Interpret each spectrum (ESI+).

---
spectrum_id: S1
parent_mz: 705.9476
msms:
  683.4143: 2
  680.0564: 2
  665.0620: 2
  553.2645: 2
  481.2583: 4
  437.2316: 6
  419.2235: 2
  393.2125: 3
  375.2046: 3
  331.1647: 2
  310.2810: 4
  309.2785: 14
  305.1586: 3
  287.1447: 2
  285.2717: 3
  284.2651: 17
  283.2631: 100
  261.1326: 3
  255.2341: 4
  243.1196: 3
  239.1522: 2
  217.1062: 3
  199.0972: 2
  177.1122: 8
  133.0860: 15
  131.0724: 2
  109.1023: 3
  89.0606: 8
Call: Low-mass fragments fit 89.0606 C4H9O2+. Observed at 7.6 min.

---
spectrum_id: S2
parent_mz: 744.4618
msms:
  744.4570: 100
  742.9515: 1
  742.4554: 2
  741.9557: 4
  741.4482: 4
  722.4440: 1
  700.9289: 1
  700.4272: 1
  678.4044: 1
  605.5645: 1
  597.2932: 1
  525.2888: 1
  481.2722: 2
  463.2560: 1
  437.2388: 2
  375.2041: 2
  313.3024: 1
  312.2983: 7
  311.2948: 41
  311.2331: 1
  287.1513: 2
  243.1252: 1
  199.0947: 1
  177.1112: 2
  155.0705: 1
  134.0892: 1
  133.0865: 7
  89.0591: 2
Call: Low-mass fragments fit 89.0591 C4H9O2+. Observed at 8.1 min.

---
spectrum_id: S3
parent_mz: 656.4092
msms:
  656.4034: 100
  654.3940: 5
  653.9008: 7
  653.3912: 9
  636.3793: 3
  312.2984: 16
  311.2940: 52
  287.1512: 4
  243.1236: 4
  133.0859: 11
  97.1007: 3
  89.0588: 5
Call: Low-mass fragments fit 97.1007 C7H13+, 89.0588 C4H9O2+. Observed at 8.1 min.

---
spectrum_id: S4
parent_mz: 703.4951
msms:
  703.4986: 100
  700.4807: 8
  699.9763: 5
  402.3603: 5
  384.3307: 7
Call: Tentative composition C36H72NaO11+. This ion alone may not settle the call. Observed at 9.0 min.

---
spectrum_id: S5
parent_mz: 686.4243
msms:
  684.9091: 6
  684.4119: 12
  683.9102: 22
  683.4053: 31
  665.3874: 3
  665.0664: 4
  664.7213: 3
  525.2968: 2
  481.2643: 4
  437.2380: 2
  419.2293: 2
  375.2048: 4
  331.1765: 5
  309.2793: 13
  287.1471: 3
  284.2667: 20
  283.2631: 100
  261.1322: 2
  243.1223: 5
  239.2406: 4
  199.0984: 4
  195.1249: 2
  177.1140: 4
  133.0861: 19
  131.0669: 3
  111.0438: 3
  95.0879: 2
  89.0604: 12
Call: Low-mass fragments fit 89.0604 C4H9O2+. Observed at 7.6 min.

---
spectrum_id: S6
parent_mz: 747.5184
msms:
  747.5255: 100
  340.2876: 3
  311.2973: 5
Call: Tentative composition C38H76NaO12+. A better scan would help confirm this. Observed at 8.9 min.

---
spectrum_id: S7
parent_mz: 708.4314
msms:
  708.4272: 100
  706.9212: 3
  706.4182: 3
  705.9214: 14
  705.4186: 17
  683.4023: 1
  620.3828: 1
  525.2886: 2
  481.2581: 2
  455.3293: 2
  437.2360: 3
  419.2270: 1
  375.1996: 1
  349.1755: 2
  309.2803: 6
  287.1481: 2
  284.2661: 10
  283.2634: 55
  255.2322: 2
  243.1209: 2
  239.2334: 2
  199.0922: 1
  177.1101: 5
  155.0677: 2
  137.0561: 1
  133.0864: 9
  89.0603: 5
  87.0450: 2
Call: Low-mass fragments fit 89.0603 C4H9O2+. Observed at 7.5 min.

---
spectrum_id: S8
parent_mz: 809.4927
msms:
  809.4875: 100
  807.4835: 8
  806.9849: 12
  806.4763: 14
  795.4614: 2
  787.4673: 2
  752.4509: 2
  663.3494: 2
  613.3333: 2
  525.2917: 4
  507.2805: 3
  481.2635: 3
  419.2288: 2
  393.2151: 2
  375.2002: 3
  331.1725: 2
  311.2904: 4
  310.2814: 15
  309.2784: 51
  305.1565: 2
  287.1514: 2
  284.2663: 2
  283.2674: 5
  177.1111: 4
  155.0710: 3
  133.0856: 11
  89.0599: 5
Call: Low-mass fragments fit 155.0710 C8H11O3+, 89.0599 C4H9O2+. Observed at 7.7 min.

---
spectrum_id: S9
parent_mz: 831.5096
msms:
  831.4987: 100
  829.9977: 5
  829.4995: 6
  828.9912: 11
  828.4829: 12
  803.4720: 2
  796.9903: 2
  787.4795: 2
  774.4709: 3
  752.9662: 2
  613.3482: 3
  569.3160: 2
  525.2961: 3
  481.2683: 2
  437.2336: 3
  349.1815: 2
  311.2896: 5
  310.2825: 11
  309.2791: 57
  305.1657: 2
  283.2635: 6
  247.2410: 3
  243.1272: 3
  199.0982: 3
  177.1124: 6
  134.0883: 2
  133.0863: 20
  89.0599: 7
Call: Low-mass fragments fit 89.0599 C4H9O2+. Observed at 7.6 min.

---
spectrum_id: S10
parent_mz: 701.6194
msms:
  699.9764: 5
  699.4786: 5
  667.6063: 4
  666.6008: 15
  665.5975: 30  # C44H77N2O2+ (loss of 2 H2O)
  403.3529: 3
  402.3556: 16
  401.3538: 52  # C26H45N2O+
  386.3331: 4
  385.3286: 30
  384.3261: 100  # C26H42NO+
  367.2979: 3
  355.2997: 10  # C25H39O+
  131.0848: 4
  117.0690: 2
  105.0702: 3
Call: Tentative composition C44H81N2O4+. (p = 0.67). Observed at 9.1 min.
Structure candidates for C44H80N2O4 [M+H]+, most likely first: CCCCCCC(O)CCCCCCCCCCC(=O)NCc1cccc(CNC(=O)CCCCCCCCCCC(O)CCCCCC)c1, p=0.28 | CCCCCCC(O)CCCCCCCCCCC(=O)NCc1ccc(CNC(=O)CCCCCCCCCCC(O)CCCCCC)cc1, p=0.17 | CCCCCCCC(O)CCCCCCCCCC(=O)NCc1cccc(CNC(=O)CCCCCCCCCC(O)CCCCCCC)c1, p=0.03 | something else, p=0.52

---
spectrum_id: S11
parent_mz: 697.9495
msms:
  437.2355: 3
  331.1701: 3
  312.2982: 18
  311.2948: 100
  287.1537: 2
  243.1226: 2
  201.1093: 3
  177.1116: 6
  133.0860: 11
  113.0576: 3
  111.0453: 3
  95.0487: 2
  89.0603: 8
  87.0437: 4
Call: Low-mass fragments fit 89.0603 C4H9O2+. Observed at 8.2 min.

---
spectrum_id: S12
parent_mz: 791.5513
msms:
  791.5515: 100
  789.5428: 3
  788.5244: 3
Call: Ion formula C40H80NaO13+; adduct and structure open. This ion alone may not settle the call. Observed at 8.9 min.

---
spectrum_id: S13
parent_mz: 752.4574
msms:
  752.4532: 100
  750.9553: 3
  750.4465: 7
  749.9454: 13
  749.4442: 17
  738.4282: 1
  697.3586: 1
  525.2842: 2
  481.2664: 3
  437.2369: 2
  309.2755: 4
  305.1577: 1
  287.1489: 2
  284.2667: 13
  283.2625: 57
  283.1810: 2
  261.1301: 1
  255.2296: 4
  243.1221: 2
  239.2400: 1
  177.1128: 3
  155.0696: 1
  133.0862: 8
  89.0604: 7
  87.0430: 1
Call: Low-mass fragments fit 89.0604 C4H9O2+. Observed at 7.5 min.

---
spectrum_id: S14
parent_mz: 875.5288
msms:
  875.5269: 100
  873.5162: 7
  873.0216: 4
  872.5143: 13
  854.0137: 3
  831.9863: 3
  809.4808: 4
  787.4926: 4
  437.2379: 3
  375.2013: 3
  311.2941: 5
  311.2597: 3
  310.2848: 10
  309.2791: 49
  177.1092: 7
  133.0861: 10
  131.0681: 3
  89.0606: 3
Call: Low-mass fragments fit 89.0606 C4H9O2+. Observed at 7.7 min.

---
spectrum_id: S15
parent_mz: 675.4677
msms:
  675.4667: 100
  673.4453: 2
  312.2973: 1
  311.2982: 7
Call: Ion formula C34H68NaO11+; adduct and structure open. This ion alone may not settle the call. Observed at 8.3 min.

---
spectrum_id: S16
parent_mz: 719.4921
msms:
  719.4927: 100  # C36H72NaO12+ (precursor)
  717.4709: 2
  716.4547: 3
  579.5419: 2
  312.2992: 1
  311.2926: 10  # C20H39O2+
  284.2668: 2
  283.2637: 2  # C18H35O2+
  133.0795: 1
Call: Tentatively CCCCCCCCCCCCCCCC(=O)OCCOCCOCCOCCOCCOCCOCCOCCOCCOCCO or a related isomer (C36H72O12, [M+Na]+). This ion alone may not settle the call. (p = 0.68). Observed at 8.3 min.

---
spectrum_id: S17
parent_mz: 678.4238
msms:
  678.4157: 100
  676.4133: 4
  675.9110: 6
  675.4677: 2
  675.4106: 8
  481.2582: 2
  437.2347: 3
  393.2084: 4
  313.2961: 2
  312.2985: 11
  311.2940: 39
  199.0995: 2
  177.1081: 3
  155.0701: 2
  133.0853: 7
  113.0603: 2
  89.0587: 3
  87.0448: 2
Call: Low-mass fragments fit 89.0587 C4H9O2+, 87.0448 C4H7O2+. Observed at 8.1 min.

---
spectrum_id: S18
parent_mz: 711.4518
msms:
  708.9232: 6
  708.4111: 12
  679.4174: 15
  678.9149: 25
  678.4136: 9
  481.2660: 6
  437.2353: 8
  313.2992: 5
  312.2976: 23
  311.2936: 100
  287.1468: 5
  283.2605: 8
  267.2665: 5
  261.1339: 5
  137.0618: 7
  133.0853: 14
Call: No confident match or formula. Observed at 8.2 min.

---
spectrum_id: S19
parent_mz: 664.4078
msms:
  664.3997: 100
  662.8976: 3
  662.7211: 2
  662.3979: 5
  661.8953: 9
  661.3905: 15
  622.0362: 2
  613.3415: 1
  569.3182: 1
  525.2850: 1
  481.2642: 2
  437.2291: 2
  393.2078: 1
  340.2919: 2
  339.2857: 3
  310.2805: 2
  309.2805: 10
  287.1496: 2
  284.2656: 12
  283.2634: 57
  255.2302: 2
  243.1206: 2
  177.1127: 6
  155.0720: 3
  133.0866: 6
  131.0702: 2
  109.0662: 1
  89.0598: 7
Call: Low-mass fragments fit 89.0598 C4H9O2+. Observed at 7.6 min.

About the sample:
Source: Leptospira
Mass spectrometer: maXis
Sample: method: C18 LC-MS/MS positive mode, maXis; medium: minimal medium; strain: Manilae
Project: Leptospira-media-test
